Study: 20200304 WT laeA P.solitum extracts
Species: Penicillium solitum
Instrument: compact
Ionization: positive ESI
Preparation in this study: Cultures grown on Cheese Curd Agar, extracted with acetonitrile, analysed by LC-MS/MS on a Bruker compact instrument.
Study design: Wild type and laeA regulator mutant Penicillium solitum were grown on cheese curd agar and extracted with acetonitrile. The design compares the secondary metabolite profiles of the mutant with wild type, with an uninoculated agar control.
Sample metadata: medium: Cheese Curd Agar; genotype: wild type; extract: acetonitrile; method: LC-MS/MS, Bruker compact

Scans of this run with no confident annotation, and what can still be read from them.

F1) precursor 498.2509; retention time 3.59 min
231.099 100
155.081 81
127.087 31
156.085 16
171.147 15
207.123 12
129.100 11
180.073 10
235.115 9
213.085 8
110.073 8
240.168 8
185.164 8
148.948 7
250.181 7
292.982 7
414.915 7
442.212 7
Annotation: Best ion formula, uncertain: C22H36N5O8+. A better scan would help confirm this. Confidence 0.63.

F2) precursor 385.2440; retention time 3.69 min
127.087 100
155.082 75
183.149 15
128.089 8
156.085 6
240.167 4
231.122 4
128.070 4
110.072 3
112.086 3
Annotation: Likely formula C18H32N4O5 ([M+H]+, ion C18H33N4O5+). Class: Polypeptides. Confidence 0.74.
Chance of each structure for C18H32N4O5 [M+H]+: CCC(C)C(NC(=O)C1CCCN1C(=O)CN)C(=O)NC(C(=O)O)C(C)C (in silico) 0.06; CC(C)CC(NC(=O)C1CCCN1C(=O)CN)C(=O)NC(C(=O)O)C(C)C (in silico) 0.05; something else 0.89

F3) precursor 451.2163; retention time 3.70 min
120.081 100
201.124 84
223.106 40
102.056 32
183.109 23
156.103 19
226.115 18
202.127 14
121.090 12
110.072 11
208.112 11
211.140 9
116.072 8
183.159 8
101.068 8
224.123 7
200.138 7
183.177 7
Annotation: Likely formula C21H30N4O7 ([M+H]+, ion C21H31N4O7+). Confidence 0.74.
Chance of each structure for C21H30N4O7 [M+H]+: CC(C)C(NC(=O)C(N)CCC(=O)O)C(=O)NC(Cc1ccccc1)C(=O)NCC(=O)O (in silico) 0.11; something else 0.89

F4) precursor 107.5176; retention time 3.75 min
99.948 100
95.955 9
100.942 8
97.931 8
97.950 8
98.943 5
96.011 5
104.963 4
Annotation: Reads as inorganic or metal-containing ion. Confidence 0.80.

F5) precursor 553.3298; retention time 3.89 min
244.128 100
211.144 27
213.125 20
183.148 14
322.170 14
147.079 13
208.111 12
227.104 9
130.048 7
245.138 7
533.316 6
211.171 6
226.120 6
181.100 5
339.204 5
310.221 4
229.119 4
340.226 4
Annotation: Likely formula C26H44N6O7 ([M+H]+, ion C26H45N6O7+). A better scan would help confirm this. Confidence 0.92.
Chance of each structure for C26H44N6O7 [M+H]+: CC(C)CC(N)C(=O)N1CCCC1C(=O)NC(C(=O)N1CCCC1C(=O)NC(CCC(N)=O)C(=O)O)C(C)C 0.48; CCC(C)C(N)C(=O)N1CCCC1C(=O)NC(C(=O)N1CCCC1C(=O)NC(CCC(N)=O)C(=O)O)C(C)C (in silico) 0.06; something else 0.46

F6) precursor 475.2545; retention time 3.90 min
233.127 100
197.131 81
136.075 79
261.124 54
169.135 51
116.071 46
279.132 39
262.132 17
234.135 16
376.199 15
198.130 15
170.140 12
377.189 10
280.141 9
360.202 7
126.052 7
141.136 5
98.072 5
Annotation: Likely formula C24H34N4O6 ([M+H]+, ion C24H35N4O6+). Class: Polypeptides. A better scan would help confirm this. Confidence 0.93.
Chance of each structure for C24H34N4O6 [M+H]+: CC(C)C(N)C(=O)N1CCCC1C(=O)NC(Cc1ccc(O)cc1)C(=O)N1CCCC1C(=O)O (in silico) 0.20; something else 0.80

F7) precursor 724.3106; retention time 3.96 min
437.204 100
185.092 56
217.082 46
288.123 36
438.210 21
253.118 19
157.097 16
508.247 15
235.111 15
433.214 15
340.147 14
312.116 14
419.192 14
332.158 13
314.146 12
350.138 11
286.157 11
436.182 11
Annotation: Likely formula C31H45N7O13 ([M+H]+, ion C31H46N7O13+). Class: Polypeptides. A better scan would help confirm this. Confidence 0.84.
Chance of each structure for C31H45N7O13 [M+H]+: CC(NC(=O)C(CCC(=O)O)NC(=O)C(N)CO)C(=O)N1CCCC1C(=O)NC(CO)C(=O)NC(Cc1ccccc1)C(=O)NC(CO)C(=O)O (in silico) 0.13; CC(NC(=O)C(CO)NC(=O)C(N)CCC(=O)O)C(=O)N1CCCC1C(=O)NC(CO)C(=O)NC(Cc1ccccc1)C(=O)NC(CO)C(=O)O (in silico) 0.03; something else 0.84

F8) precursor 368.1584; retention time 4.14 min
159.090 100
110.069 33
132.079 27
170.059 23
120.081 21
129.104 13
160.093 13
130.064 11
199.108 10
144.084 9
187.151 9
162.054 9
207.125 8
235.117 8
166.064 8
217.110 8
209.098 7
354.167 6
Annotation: Likely formula C20H21N3O4 ([M+H]+, ion C20H22N3O4+). Class: Carboxylic acids and derivatives. Confidence 0.74.
Chance of each structure for C20H21N3O4 [M+H]+: Tryptophyltyrosine, NC(Cc1c[nH]c2ccccc12)C(=O)NC(Cc1ccc(O)cc1)C(=O)O 0.45; NC(Cc1ccc(OC(=O)C(N)Cc2c[nH]c3ccccc23)cc1)C(=O)O 0.04; YW dipeptide, NC(Cc1ccc(O)cc1)C(=O)NC(Cc1c[nH]c2ccccc12)C(=O)O 0.04; something else 0.47

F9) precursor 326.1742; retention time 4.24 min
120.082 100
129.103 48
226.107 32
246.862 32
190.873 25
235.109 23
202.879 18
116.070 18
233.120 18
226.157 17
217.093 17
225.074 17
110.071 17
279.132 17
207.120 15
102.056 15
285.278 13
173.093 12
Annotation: Neutral losses: C3H9NO2 to 235.109. Best ion formula, uncertain: C20H24NO3+. Much of the strong signal is not assigned to this ion.

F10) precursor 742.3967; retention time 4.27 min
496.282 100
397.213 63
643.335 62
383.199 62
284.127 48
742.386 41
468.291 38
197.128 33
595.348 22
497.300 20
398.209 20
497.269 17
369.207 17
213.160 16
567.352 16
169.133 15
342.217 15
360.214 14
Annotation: Likely formula C33H55N7O12 ([M+H]+, ion C33H56N7O12+). Confidence 0.74.
Chance of each structure for C33H55N7O12 [M+H]+: CCC(C)C(NC(=O)C(CCC(=O)O)NC(=O)CNC(=O)C1CCCN1C(=O)C(N)C(C)C)C(=O)NC(C(=O)NC(CCC(=O)O)C(=O)O)C(C)C 0.38; something else 0.62

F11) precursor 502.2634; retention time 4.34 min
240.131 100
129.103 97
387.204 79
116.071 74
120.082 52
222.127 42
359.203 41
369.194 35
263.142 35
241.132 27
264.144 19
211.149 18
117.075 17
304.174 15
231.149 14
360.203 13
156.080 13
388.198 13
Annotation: Likely formula C25H35N5O6 ([M+H]+, ion C25H36N5O6+). Confidence 0.86.
Chance of each structure for C25H35N5O6 [M+H]+: NCCCCC(NC(=O)C1CCC(=O)N1)C(=O)NC(Cc1ccccc1)C(=O)N1CCCC1C(=O)O (in silico) 0.20; something else 0.80

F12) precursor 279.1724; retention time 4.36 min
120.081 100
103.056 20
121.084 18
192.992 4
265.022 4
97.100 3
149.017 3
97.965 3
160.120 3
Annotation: [M+H]+ of C15H22N2O3; a weak lead is 2-[[(2S)-2-amino-3-phenylpropanoyl]amino]hexanoic acid, CCCCC(NC(=O)C(N)Cc1ccccc1)C(=O)O or something close to it. Class: Carboxylic acids and derivatives. A better scan would help confirm this. Confidence 0.52.

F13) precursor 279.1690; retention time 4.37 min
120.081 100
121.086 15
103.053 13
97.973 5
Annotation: [M+H]+ of C15H22N2O3; a weak lead is 2-[[(2S)-2-amino-3-phenylpropanoyl]amino]hexanoic acid, CCCCC(NC(=O)C(N)Cc1ccccc1)C(=O)O or something close to it. Class: Carboxylic acids and derivatives. Confidence 0.52.

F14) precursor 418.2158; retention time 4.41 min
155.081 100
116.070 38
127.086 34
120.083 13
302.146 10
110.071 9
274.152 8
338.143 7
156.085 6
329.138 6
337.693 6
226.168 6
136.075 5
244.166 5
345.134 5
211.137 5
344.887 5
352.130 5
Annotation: Likely formula C21H28N4O5 ([M+H]+, ion C21H29N4O5+). Class: Polypeptides. What was isolated is the M+1 isotope of that ion. Confidence 0.86.

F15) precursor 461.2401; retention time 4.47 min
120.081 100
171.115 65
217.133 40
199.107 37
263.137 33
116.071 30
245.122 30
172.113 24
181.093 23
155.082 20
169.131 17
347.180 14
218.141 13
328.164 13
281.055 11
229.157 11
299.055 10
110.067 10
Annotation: Best ion formula, uncertain: C23H33N4O6+. Confidence 0.57.
Chance of each structure for C23H32N4O6 [M+H]+: CC(NC(C(=O)O)C1CCCN1C(=O)C(N)Cc1ccccc1)C(=O)N1CCCC1C(=O)O 0.16; CC(O)C(NC(=O)C1CCCN1)C(=O)NC(Cc1ccccc1)C(=O)N1CCCC1C(=O)O (in silico) 0.08; something else 0.76

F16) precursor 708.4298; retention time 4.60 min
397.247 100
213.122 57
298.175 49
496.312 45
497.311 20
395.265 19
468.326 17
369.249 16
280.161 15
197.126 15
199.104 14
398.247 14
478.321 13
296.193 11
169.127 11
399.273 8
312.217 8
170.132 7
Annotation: Likely formula C34H57N7O9 ([M+H]+, ion C34H58N7O9+). Confidence 0.74.
Chance of each structure for C34H57N7O9 [M+H]+: CC(C)C(NC(=O)C(NC(=O)C1CCCN1C(=O)C(N)C(C)O)C(C)C)C(=O)NC(C(=O)N1CCCC1C(=O)N1CCCC1C(=O)O)C(C)C 0.38; something else 0.62

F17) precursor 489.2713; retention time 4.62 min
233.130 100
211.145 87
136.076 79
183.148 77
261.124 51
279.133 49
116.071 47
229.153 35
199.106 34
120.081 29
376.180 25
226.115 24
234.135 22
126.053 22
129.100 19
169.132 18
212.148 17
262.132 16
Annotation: [M+H]+ of C25H36N4O6; a weak lead is CC(C)CC(N)C(=O)N1CCCC1C(=O)NC(Cc1ccc(O)cc1)C(=O)N1CCCC1C(=O)O or something close to it. Class: Polypeptides. Confidence 0.52.
Chance of each structure for C25H36N4O6 [M+H]+: CC(C)CC(N)C(=O)N1CCCC1C(=O)NC(Cc1ccc(O)cc1)C(=O)N1CCCC1C(=O)O 0.34; CCC(C)C(N)C(=O)N1CCCC1C(=O)NC(Cc1ccc(O)cc1)C(=O)N1CCCC1C(=O)O (in silico) 0.06; something else 0.60

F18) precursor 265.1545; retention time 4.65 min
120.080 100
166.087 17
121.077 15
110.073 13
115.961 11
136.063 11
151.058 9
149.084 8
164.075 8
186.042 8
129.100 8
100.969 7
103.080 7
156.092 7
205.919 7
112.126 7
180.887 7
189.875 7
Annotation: Best ion formula, uncertain: C14H21N2O3+. Class: Carboxylic acids and derivatives. Confidence 0.57.

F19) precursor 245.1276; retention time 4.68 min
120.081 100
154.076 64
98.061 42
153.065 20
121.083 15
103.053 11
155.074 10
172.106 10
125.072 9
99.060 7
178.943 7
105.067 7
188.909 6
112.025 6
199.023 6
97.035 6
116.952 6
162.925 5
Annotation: Likely formula C14H16N2O2 ([M+H]+, ion C14H17N2O2+). Class: Carboxylic acids and derivatives. Confidence 0.88.
Chance of each structure for C14H16N2O2 [M+H]+: cyclo(L-Phe-D-Pro), O=C1NC(Cc2ccccc2)C(=O)N2CCCC12 0.24; something else 0.76

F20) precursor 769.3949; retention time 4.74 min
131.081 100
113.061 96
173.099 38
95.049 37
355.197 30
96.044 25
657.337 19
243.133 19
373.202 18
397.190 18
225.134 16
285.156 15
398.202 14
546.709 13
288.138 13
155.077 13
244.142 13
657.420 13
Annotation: Likely formula C35H56N6O13 ([M+H]+, ion C35H57N6O13+). Confidence 0.74.
Chance of each structure for C35H56N6O13 [M+H]+: desferricoprogen, CC(=O)NC(CCCN(O)C(=O)C=C(C)CCO)C(=O)OCCC(C)=CC(=O)N(O)CCCC1NC(=O)C(CCCN(O)C(=O)C=C(C)CCO)NC1=O 0.45; CC(=O)NC(CCN(O)C(=O)C=C(C)CCO)CC(=O)OCCC(C)=CC(=O)N(O)CCCC1NC(=O)C(CCCN(O)C(=O)C=C(C)CCO)NC1=O 0.12; something else 0.43

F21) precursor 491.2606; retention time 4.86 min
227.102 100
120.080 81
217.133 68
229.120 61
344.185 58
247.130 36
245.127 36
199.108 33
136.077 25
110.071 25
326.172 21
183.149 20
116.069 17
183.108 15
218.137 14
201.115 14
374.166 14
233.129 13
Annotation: Best ion formula, uncertain: C23H35N6O6+. The call may need more than this one scan. Confidence 0.53.

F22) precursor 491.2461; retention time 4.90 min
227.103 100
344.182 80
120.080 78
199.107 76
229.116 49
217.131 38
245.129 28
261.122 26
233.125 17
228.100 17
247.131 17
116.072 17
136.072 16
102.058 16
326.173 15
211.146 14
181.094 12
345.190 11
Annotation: Neutral losses: C6H10O4 to 345.190. Likely formula C24H34N4O7 ([M+H]+, ion C24H35N4O7+). Class: Polypeptides. A better scan would help confirm this. Confidence 0.91.
Chance of each structure for C24H34N4O7 [M+H]+: CC(C)C(NC(=O)C(CCC(=O)O)NC(=O)C1CCCN1C(=O)C(N)Cc1ccccc1)C(=O)O (in silico) 0.21; something else 0.79

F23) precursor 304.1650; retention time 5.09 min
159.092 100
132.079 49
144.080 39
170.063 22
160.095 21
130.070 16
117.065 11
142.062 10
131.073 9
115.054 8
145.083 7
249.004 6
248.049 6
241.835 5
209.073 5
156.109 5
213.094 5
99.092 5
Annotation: [M+H]+ of C16H21N3O3; a weak lead is tryptophylvaline, CC(C)C(NC(=O)C(N)Cc1c[nH]c2ccccc12)C(=O)O or something close to it. Class: Carboxylic acids and derivatives. Confidence 0.66.
Chance of each structure for C16H21N3O3 [M+H]+: tryptophylvaline, CC(C)C(NC(=O)C(N)Cc1c[nH]c2ccccc12)C(=O)O 0.66; something else 0.34

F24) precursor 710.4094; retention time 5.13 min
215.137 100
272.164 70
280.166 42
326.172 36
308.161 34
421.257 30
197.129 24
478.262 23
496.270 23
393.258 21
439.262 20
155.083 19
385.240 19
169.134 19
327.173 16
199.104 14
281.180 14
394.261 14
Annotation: [M+H]+ of C33H55N7O10; a weak lead is CC(C)CC(NC(=O)C(NC(=O)C1CCCN1C(=O)C(N)CCC(=O)O)C(C)C)C(=O)NCC(=O)N1CCCC1C(=O)NC(C(=O)O)C(C)C or something close to it. Class: Polypeptides. Confidence 0.61.
Chance of each structure for C33H55N7O10 [M+H]+: CC(C)CC(NC(=O)C(NC(=O)C1CCCN1C(=O)C(N)CCC(=O)O)C(C)C)C(=O)NCC(=O)N1CCCC1C(=O)NC(C(=O)O)C(C)C 0.61; something else 0.39

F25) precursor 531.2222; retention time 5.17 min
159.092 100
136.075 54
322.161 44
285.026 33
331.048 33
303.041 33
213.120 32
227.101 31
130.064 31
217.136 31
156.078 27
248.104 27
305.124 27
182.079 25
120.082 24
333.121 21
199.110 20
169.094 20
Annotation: Best ion formula, uncertain: C24H31N6O8+. The call may need more than this one scan. Confidence 0.60.
